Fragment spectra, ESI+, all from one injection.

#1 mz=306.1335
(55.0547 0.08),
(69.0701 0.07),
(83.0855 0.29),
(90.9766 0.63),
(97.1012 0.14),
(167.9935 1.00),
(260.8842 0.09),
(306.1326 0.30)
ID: No formula scored well. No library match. Eluted at 134 s.

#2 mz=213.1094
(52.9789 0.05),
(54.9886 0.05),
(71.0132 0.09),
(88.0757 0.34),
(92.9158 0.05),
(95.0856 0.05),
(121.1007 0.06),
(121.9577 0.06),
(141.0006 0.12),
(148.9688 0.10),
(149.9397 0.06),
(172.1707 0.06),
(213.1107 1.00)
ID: No formula scored well. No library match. Eluted at 134 s.

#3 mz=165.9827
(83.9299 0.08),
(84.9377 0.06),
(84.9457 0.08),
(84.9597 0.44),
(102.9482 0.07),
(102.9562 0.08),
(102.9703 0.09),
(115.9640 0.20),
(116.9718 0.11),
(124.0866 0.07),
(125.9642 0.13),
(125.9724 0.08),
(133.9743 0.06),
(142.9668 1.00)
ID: Reads as inorganic or metal-containing ion. (p = 0.80). Eluted at 135 s.

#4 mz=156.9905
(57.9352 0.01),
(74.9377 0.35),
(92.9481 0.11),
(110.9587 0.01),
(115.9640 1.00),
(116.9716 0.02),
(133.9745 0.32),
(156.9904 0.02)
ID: Reads as inorganic or metal-containing ion. (p = 0.80). Eluted at 136 s.

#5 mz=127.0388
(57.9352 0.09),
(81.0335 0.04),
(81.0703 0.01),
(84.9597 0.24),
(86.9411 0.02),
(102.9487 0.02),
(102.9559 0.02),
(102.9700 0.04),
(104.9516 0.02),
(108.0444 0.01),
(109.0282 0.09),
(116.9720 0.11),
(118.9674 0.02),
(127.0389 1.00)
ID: The ion is C6H7O3+. Eluted at 136 s.

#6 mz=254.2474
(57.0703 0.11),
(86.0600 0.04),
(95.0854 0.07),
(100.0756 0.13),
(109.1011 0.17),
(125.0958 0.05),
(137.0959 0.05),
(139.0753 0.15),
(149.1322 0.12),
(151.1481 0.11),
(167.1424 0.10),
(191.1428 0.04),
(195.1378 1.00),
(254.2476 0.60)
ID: Tentative composition C16H32NO+. Another ion of the same compound would help confirm this. Some main peaks are unassigned, so the spectrum may be mixed. Eluted at 138 s.

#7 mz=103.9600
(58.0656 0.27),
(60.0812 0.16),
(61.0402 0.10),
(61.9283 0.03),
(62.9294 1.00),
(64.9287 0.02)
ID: Reads as inorganic or metal-containing ion. (p = 0.80). Eluted at 139 s.

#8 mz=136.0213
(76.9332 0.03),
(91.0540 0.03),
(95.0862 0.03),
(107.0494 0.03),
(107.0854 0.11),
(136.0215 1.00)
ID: No formula scored well. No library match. Eluted at 141 s.

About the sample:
Mass spectrometer: Q Exactive
Run type: blank
Dataset: ONR Primary - Rat - fecal
MassIVE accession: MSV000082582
